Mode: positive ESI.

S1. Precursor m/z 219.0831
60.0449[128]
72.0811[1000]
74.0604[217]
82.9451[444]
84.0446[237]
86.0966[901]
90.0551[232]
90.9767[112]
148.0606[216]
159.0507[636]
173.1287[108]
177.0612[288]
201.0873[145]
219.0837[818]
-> Not annotated. Eluted at 0.6 min.

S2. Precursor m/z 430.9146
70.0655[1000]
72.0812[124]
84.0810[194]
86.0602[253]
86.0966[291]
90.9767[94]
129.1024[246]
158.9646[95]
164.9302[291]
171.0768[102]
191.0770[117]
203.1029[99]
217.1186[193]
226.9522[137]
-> Probably not a sample metabolite as such: salt cluster ion, C6H6O12Na7+. This scan alone may not settle the call. Estimated probability 0.83. Eluted at 0.6 min.

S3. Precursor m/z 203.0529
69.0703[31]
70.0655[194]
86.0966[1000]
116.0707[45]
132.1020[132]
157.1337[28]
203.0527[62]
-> Unknown. Eluted at 0.6 min.

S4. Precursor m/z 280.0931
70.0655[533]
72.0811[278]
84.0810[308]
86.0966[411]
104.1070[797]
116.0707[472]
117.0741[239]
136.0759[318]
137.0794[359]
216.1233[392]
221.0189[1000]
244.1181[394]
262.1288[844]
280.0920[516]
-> [M+Na]+ of C8H20NO6P; best candidate, uncertain: Glycero-3-phosphocholine, C[N+](C)(C)CCOP(=O)([O-])OCC(O)CO. Likely class: Glycerophospholipids. Estimated probability 0.67. Eluted at 0.6 min.
Assigned peaks: m/z 280.0920 C8H20NNaO6P+ precursor; m/z 221.0189 C5H11NaO6P+ (loss of C3H9N); m/z 136.0759 C8H10NO+ (loss of H10NaO5P); m/z 116.0707 C5H10NO2+ (loss of C3H10NaO4P); m/z 104.1070 C5H14NO+ (loss of C3H6NaO5P); m/z 86.0966 C5H12N+ (loss of C3H8NaO6P); m/z 84.0810 C5H10N+ (loss of C3H10NaO6P); m/z 72.0811 C4H10N+; m/z 70.0655 C4H8N+
Candidates for C8H20NO6P [M+Na]+, with the chance of each: Glycero-3-phosphocholine, C[N+](C)(C)CCOP(=O)([O-])OCC(O)CO, p=67%; beta-glycerylphosphocholine, C[N+](C)(C)CCOP(=O)([O-])OC(CO)CO, p=8%; not listed, p=25%

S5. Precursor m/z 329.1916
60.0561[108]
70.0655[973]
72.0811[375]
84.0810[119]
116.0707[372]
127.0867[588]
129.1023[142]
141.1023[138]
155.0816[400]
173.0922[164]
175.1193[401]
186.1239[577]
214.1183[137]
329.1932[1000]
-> Low-mass fragments fit 129.1023 C6H13N2O+, 127.0867 C6H11N2O+, 116.0707 C5H10NO2+, 84.0810 C5H10N+, 72.0811 C4H10N+, 70.0655 C4H8N+. Commonly read as 70.0655 (proline immonium), though other structures fit. Eluted at 0.6 min.

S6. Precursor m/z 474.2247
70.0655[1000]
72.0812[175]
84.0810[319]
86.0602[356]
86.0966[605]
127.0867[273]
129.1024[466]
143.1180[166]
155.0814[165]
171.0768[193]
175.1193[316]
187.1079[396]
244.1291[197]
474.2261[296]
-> Low-mass fragments fit 171.0768 C7H11N2O3+, 155.0814 C7H11N2O2+, 143.1180 C7H15N2O+, 129.1024 C6H13N2O+, 127.0867 C6H11N2O+, 86.0966 C5H12N+, 86.0602 C4H8NO+, 84.0810 C5H10N+, 72.0812 C4H10N+, 70.0655 C4H8N+. Commonly read as 86.0966 (leucine or isoleucine immonium), 84.0810 (lysine or pipecolate immonium), 70.0655 (proline immonium), though other structures fit. Ranked ion formulas (unconfirmed): C24H32N3O7+ 0.34. Eluted at 0.6 min.

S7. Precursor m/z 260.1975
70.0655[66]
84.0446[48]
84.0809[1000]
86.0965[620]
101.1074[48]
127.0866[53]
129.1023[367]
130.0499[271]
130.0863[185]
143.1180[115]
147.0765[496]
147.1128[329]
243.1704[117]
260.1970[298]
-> Likely H-Lys-Leu-OH, CC(C)CC(NC(=O)C(N)CCCCN)C(=O)O or a close isomer (C12H25N3O3, [M+H]+). Estimated probability 0.75. Eluted at 0.7 min.
Assigned peaks: m/z 260.1970 C12H26N3O3+ precursor; m/z 243.1704 C12H23N2O3+ (loss of NH3); m/z 147.1128 C6H15N2O2+ (loss of C6H11NO); m/z 147.0765 C5H11N2O3+ (loss of C7H15N); m/z 143.1180 C7H15N2O+ (loss of C5H11NO2); m/z 130.0863 C6H12NO2+ (loss of C6H14N2O); m/z 130.0499 C5H8NO3+ (loss of C7H18N2); m/z 129.1023 C6H13N2O+ (loss of C6H13NO2); m/z 127.0866 C6H11N2O+ (loss of C6H15NO2); m/z 101.1074 C5H13N2+ (loss of C7H13NO3); m/z 86.0965 C5H12N+ (loss of C7H14N2O3); m/z 84.0809 C5H10N+ (loss of C7H16N2O3); m/z 84.0446 C4H6NO+ (loss of C8H20N2O2); m/z 70.0655 C4H8N+ (loss of C8H18N2O3)
Candidates for C12H25N3O3 [M+H]+, with the chance of each: Lysyl-Isoleucine, CCC(C)C(NC(=O)C(N)CCCCN)C(=O)O, p=9%; isoleucyl-lysine, CCC(C)C(N)C(=O)NC(CCCCN)C(=O)O, p=5%; H-Lys-Leu-OH, CC(C)CC(NC(=O)C(N)CCCCN)C(=O)O, p=5%; 6-amino-2-(2-aminohexanoylamino)hexanoic acid, CCCCC(N)C(=O)NC(CCCCN)C(=O)O, p=3%; not listed, p=78%

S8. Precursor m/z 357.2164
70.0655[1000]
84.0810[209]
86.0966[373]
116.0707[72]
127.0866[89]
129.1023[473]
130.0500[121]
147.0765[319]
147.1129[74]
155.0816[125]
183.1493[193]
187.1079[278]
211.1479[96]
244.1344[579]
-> Low-mass fragments fit 155.0816 C7H11N2O2+, 147.1129 C6H15N2O2+, 147.0765 C5H11N2O3+, 130.0500 C5H8NO3+, 129.1023 C6H13N2O+, 127.0866 C6H11N2O+, 116.0707 C5H10NO2+, 86.0966 C5H12N+, 84.0810 C5H10N+, 70.0655 C4H8N+. Commonly read as 86.0966 (leucine or isoleucine immonium), 84.0810 (lysine or pipecolate immonium), 70.0655 (proline immonium), though other structures fit. Eluted at 0.7 min.

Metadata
Source: Bacteroides thetaiotaomicron
MS platform: Q Exactive
Preparation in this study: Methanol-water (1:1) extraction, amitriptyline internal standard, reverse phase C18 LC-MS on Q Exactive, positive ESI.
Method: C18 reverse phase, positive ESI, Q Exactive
Material: culture supernatant
Strain: VPI-5482
Medium: diluted BHI
Time: 24 h
Extract: methanol-water (1:1)
Setting: anaerobic
Treatment: phloretin
Dose: 20 uL
Title: Bacteroides thetaiotaomicron
Tags: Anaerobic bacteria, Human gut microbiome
